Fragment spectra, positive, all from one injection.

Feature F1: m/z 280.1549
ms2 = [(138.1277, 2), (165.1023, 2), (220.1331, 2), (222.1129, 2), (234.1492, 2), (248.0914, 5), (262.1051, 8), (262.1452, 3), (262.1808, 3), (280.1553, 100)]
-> Best ion formula, uncertain: C15H22NO4+. This scan alone may not settle the call. Eluted at 41 s.

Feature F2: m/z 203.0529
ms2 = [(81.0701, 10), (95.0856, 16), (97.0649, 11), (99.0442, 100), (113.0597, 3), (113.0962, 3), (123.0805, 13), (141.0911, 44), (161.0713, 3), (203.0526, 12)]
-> Best ion formula, uncertain: C6H12NaO6+. This scan alone may not settle the call. Confidence 0.74. Eluted at 39 s.
Peaks: 99.0442 C5H7O2+ loss of CH5NaO4; 203.0526 C6H12NaO6+ precursor

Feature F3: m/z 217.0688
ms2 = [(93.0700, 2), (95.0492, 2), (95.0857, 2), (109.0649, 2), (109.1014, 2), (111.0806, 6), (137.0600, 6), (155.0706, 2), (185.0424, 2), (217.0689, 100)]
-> Ion C7H14NaO6+, likely [M+Na]+ of C7H14O6; structure open. This scan alone may not settle the call. Confidence 0.72. Eluted at 39 s.
Peaks: 95.0492 C6H7O+ loss of CH7NaO5; 109.0649 C7H9O+ loss of H5NaO5; 185.0424 C6H10NaO5+ loss of CH4O; 217.0689 C7H14NaO6+ precursor

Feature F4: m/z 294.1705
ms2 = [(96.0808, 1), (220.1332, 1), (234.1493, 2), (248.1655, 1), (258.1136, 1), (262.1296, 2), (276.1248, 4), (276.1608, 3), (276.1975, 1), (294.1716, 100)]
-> Ion formula C16H24NO4+; adduct and structure open. This scan alone may not settle the call. Confidence 0.97. Eluted at 41 s.
Peaks: 96.0808 C6H10N+ loss of C10H14O4; 220.1332 C13H18NO2+ loss of C3H6O2; 234.1493 C14H20NO2+ loss of C2H4O2; 248.1655 C15H22NO2+ loss of CH2O2; 294.1716 C16H24NO4+ precursor

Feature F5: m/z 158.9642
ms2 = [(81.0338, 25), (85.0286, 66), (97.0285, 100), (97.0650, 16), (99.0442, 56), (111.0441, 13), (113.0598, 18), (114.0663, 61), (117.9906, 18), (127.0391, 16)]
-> Likely inorganic or metal-containing ion. This scan alone may not settle the call. Confidence 0.78. Eluted at 38 s.

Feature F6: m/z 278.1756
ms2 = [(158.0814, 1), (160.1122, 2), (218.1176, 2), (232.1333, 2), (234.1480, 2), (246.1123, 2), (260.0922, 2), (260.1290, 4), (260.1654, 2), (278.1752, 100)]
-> Best ion formula, uncertain: C16H24NO3+. Confidence 0.89. Eluted at 41 s.
Peaks: 158.0814 C7H12NO3+ loss of C9H12; 160.1122 C11H14N+ loss of C5H10O3; 218.1176 C13H16NO2+ loss of C3H8O; 232.1333 C14H18NO2+ loss of C2H6O; 260.1654 C16H22NO2+ loss of H2O; 278.1752 C16H24NO3+ precursor

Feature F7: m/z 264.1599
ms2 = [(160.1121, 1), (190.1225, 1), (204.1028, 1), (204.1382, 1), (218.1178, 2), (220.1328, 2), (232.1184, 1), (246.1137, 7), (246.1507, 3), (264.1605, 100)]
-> Ion formula C15H22NO3+; adduct and structure open. Confidence 0.95. Eluted at 40 s.
Peaks: 160.1121 C11H14N+ loss of C4H8O3; 190.1225 C12H16NO+ loss of C3H6O2; 204.1028 C12H14NO2+ loss of C3H8O; 204.1382 C13H18NO+ loss of C2H4O2; 218.1178 C13H16NO2+ loss of C2H6O; 220.1328 C13H18NO2+ loss of C2H4O; 264.1605 C15H22NO3+ precursor

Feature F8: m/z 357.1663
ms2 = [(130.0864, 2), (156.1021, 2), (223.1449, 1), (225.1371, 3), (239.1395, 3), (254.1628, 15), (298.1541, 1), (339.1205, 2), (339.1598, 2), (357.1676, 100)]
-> Best ion formula, uncertain: C16H25N2O7+. Another ion of the same compound would help confirm this. Confidence 0.77. Eluted at 40 s.
Peaks: 130.0864 C6H12NO2+; 156.1021 C8H14NO2+; 223.1449 C12H19N2O2+ loss of C4H6O5; 225.1371 C12H19NO3+•; 239.1395 C12H19N2O3+ loss of C4H6O4; 254.1628 C13H22N2O3+•; 357.1676 C16H25N2O7+ precursor

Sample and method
Source given for the study: environmental samples
MS platform: Q Exactive
Study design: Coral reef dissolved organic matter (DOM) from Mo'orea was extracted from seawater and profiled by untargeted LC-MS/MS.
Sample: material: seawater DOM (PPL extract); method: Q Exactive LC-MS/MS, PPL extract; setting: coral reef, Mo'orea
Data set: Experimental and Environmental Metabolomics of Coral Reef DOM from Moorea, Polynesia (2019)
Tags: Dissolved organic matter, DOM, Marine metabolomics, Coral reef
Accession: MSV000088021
